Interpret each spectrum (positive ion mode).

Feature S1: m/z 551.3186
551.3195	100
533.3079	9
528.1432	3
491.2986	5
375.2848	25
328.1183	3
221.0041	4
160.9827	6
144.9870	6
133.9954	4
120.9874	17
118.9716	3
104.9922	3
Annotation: Mass differences fit H2O to 533.3079, C2H4O2 to 491.2986, C6H8O6 to 375.2848. No confident formula. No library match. Retention 361 s.

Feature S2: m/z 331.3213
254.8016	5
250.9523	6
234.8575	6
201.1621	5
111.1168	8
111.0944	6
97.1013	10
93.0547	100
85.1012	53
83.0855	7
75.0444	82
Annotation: Probably MG O-17:0, C20H42O3, as [M+H]+. Retention 361 s.
Fragment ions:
  111.1168 = C8H15+
  97.1013 = C7H13+
  93.0547 = C3H9O3+
  85.1012 = C6H13+
  83.0855 = C6H11+
  75.0444 = C3H7O2+

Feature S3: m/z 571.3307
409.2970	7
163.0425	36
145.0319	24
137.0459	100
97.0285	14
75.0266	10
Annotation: Fragments with one fitting formula: 137.0459 C5H5N4O+, 97.0285 C5H5O2+. No confident formula. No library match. Retention 372 s.

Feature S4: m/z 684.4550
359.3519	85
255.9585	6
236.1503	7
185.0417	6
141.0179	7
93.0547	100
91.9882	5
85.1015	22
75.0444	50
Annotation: Fragments with one fitting formula: 93.0547 C3H9O3+, 85.1015 C6H13+, 75.0444 C3H7O2+. No confident formula. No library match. Retention 380 s.

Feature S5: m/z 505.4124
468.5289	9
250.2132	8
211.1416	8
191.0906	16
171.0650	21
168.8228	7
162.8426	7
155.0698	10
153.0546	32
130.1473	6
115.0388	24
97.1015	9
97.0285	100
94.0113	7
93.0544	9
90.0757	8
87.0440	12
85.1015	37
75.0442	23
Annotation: Fragments with one fitting formula: 153.0546 C8H9O3+, 115.0388 C5H7O3+, 97.1015 C7H13+, 97.0285 C5H5O2+, 93.0544 C3H9O3+, 87.0440 C4H7O2+, 85.1015 C6H13+, 75.0442 C3H7O2+. No confident formula. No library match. Retention 429 s.

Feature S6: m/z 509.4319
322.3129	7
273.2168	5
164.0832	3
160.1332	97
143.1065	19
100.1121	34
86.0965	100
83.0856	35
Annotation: Tentative composition C30H57N2O4+. Retention 479 s.
Fragment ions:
  273.2168 = C14H29N2O3+
  160.1332 = C8H18NO2+
  143.1065 = C8H15O2+
  100.1121 = C6H14N+
  86.0965 = C5H12N+
  83.0856 = C6H11+
Structure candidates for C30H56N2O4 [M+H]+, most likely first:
  CN1C(C)(C)CCC(C(CCCCCCCC(=O)O)(C(=O)O)C2CCC(C)(C)N(C)C2(C)C)C1(C)C: 14%
  none of these: 86%

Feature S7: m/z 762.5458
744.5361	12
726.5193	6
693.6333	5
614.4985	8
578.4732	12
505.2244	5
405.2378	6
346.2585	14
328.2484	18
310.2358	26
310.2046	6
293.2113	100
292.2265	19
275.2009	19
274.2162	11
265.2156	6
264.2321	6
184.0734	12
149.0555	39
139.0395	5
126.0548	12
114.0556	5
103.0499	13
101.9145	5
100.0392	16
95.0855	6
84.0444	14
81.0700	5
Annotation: Mass differences fit H2O to 744.5361. Fragments with one fitting formula: 103.0499 C3H7N2O2+, 100.0392 C4H6NO2+, 95.0855 C7H11+, 84.0444 C4H6NO+. No confident formula. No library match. Retention 484 s.

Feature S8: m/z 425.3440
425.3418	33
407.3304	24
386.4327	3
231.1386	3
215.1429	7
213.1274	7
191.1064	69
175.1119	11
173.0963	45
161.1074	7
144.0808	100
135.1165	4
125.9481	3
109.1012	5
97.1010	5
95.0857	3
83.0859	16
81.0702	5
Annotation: Ion formula C29H45O2+; adduct and structure open. Retention 497 s.
Fragment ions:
  425.3418 = C29H45O2+ (precursor)
  407.3304 = C29H43O+ loss of H2O
  215.1429 = C15H19O+
  213.1274 = C15H17O+
  191.1064 = C12H15O2+
  175.1119 = C12H15O+
  173.0963 = C12H13O+
  109.1012 = C8H13+
  97.1010 = C7H13+
  83.0859 = C6H11+
  81.0702 = C6H9+
Structure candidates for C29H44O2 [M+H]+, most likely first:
  CC(CCC(C)C1CCC2C3=C(CCC21C)C1(C)CCC(O)CC1=CC3=O)C1CC1C: 14%
  C=C(C)C(CC)CCC(C)C1CCC2C3=C(CCC21C)C1(C)CCC(O)CC1=CC3=O (in silico): 3%
  none of these: 83%

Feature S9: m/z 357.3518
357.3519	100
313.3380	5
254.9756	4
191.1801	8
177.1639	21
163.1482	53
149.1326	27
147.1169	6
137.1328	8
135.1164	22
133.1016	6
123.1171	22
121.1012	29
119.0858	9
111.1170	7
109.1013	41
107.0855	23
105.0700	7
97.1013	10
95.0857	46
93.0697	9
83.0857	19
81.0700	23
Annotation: Tentative composition C26H45+. Retention 514 s.
Fragment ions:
  357.3519 = C26H45+ (precursor)
  191.1801 = C14H23+
  177.1639 = C13H21+
  163.1482 = C12H19+
  149.1326 = C11H17+
  147.1169 = C11H15+
  137.1328 = C10H17+
  135.1164 = C10H15+
  133.1016 = C10H13+
  123.1171 = C9H15+
  121.1012 = C9H13+
  119.0858 = C9H11+
  111.1170 = C8H15+
  109.1013 = C8H13+
  107.0855 = C8H11+
  105.0700 = C8H9+
  97.1013 = C7H13+
  95.0857 = C7H11+
  93.0697 = C7H9+
  83.0857 = C6H11+
  81.0700 = C6H9+

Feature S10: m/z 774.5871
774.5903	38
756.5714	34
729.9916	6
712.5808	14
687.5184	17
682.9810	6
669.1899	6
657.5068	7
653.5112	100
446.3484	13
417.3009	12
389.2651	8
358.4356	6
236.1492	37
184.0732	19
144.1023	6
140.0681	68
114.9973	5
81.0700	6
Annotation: Fragments with one fitting formula: 144.1023 C7H14NO2+, 81.0700 C6H9+. No confident formula. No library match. Retention 520 s.

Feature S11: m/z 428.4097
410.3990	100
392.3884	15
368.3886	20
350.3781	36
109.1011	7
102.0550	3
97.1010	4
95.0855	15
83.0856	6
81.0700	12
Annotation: Probably Cer 26:0;O2, C26H53NO3, as [M+H]+. Retention 549 s.
Fragment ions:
  410.3990 = C26H52NO2+ loss of H2O
  392.3884 = C26H50NO+ loss of 2 H2O
  368.3886 = C24H50NO+ loss of C2H4O2
  350.3781 = C24H48N+ loss of C2H6O3
  109.1011 = C8H13+
  97.1010 = C7H13+
  95.0855 = C7H11+
  83.0856 = C6H11+
  81.0700 = C6H9+

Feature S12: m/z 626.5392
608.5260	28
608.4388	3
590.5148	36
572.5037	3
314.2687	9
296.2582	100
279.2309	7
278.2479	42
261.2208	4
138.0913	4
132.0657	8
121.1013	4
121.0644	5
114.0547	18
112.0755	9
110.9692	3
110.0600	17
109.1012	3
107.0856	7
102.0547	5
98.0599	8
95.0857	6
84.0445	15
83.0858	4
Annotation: Tentatively the lipid Cer 37:2;O5 (C37H71NO6, [M+H]+). Retention 593 s.
Fragment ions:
  608.5260 = C37H70NO5+ loss of H2O
  590.5148 = C37H68NO4+ loss of 2 H2O
  314.2687 = C18H36NO3+
  296.2582 = C18H34NO2+
  279.2309 = C18H31O2+
  278.2479 = C18H32NO+
  138.0913 = C8H12NO+
  132.0657 = C5H10NO3+
  121.1013 = C9H13+
  121.0644 = C8H9O+
  114.0547 = C5H8NO2+
  112.0755 = C6H10NO+
  110.0600 = C6H8NO+
  107.0856 = C8H11+
  102.0547 = C4H8NO2+
  98.0599 = C5H8NO+
  95.0857 = C7H11+
  84.0445 = C4H6NO+
  83.0858 = C6H11+

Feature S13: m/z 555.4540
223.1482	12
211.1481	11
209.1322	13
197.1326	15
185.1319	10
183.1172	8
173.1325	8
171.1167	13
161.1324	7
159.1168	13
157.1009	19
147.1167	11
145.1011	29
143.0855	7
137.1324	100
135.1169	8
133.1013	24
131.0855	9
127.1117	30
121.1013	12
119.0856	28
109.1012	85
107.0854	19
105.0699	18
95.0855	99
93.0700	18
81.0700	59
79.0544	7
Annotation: Fragments with one fitting formula: 173.1325 C13H17+, 171.1167 C13H15+, 161.1324 C12H17+, 159.1168 C12H15+, 157.1009 C12H13+, 147.1167 C11H15+, 145.1011 C11H13+, 143.0855 C11H11+, 137.1324 C10H17+, 135.1169 C10H15+, 133.1013 C10H13+, 131.0855 C10H11+, 127.1117 C8H15O+, 121.1013 C9H13+, 119.0856 C9H11+, 109.1012 C8H13+, 107.0854 C8H11+, 105.0699 C8H9+, 95.0855 C7H11+, 93.0700 C7H9+, 81.0700 C6H9+, 79.0544 C6H7+. Candidate ion formulas, none certain: C40H59O+ (score 0.30, explains 100%); C35H59N2O3+ (score 0.10, explains 100%). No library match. Retention 688 s.

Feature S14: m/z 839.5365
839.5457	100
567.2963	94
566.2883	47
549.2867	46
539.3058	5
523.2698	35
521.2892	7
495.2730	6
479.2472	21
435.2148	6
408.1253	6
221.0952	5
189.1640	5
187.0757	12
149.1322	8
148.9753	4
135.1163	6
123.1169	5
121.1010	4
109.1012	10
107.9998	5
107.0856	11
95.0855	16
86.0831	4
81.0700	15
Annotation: Fragments with one fitting formula: 149.1322 C11H17+, 135.1163 C10H15+, 123.1169 C9H15+, 109.1012 C8H13+, 107.0856 C8H11+, 95.0855 C7H11+, 81.0700 C6H9+. No confident formula. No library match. Retention 698 s.

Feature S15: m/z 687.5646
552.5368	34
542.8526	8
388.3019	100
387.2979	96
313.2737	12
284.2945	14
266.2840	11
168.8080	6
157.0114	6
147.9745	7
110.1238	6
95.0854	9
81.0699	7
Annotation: Ion C40H76N2NaO5+, likely [M+Na]+ of C40H76N2O5; structure open. Class: Carboxylic acids and derivatives. This ion alone may not settle the call. Retention 747 s.
Fragment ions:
  552.5368 = C35H70NO3+
  387.2979 = C22H40N2NaO2+
  313.2737 = C19H37O3+
  284.2945 = C18H38NO+
  266.2840 = C18H36N+
  157.0114 = C4H6NaO5+
  95.0854 = C7H11+
  81.0699 = C6H9+

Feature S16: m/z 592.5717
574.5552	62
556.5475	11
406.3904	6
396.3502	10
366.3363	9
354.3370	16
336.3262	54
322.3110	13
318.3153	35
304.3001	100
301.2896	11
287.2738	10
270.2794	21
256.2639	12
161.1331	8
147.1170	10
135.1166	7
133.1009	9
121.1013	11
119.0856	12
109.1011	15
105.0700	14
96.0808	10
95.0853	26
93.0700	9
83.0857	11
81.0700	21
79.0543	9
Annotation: Fragments with one fitting formula: 161.1331 C12H17+, 147.1170 C11H15+, 135.1166 C10H15+, 133.1009 C10H13+, 121.1013 C9H13+, 119.0856 C9H11+, 109.1011 C8H13+, 105.0700 C8H9+, 96.0808 C6H10N+, 95.0853 C7H11+, 93.0700 C7H9+, 83.0857 C6H11+, 81.0700 C6H9+, 79.0543 C6H7+. No confident formula. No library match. Retention 784 s.

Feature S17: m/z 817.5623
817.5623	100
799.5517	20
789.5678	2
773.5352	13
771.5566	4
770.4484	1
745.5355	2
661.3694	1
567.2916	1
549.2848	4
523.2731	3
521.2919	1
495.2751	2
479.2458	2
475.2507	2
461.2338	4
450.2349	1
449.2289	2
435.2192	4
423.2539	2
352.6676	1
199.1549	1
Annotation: Mass differences fit H2O to 799.5517, CH2O2 to 771.5566. No confident formula. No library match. Retention 791 s.

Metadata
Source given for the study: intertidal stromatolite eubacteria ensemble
Instrument: Q Exactive
Preparation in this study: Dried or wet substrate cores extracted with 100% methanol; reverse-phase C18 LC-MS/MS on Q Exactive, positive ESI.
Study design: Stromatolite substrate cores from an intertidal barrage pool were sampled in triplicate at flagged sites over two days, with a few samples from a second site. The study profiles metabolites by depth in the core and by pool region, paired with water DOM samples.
This injection: extract: methanol (100%); material: stromatolite substrate core; setting: Middle of pool; method: C18 reverse phase, positive ESI, Q Exactive; core depth: top; time: day 2
Project: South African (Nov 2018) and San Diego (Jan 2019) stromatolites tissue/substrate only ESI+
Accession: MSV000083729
